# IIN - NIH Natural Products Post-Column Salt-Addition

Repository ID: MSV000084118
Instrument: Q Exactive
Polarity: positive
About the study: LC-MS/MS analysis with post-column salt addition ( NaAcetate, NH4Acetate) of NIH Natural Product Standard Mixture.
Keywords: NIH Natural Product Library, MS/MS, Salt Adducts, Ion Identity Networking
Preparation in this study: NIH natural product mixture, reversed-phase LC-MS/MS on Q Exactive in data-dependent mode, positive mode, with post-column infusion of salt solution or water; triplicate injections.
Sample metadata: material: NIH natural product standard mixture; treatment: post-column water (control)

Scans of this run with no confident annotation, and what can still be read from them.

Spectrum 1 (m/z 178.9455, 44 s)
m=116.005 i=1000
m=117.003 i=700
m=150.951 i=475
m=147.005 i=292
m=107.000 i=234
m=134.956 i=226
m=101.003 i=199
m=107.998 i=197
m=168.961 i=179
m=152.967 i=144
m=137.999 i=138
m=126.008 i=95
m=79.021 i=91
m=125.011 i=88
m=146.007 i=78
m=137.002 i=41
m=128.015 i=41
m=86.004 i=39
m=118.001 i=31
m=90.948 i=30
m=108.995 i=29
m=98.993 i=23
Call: Mass differences fit CO to 150.951, CO2 to 134.956. No formula scored well. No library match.

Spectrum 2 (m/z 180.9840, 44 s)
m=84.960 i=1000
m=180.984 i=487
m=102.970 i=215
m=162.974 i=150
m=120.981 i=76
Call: Likely inorganic or metal-containing ion. Estimated probability 0.80.

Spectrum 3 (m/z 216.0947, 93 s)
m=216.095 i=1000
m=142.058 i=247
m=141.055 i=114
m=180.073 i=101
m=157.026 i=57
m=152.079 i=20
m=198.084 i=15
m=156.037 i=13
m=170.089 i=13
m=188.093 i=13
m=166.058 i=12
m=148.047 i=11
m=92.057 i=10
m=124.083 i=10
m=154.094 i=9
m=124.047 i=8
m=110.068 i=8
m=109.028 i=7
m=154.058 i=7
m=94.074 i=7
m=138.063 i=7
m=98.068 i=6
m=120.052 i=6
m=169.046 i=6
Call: Ion formula probably C10H15O5+. The selected precursor is its M+1 isotope peak.
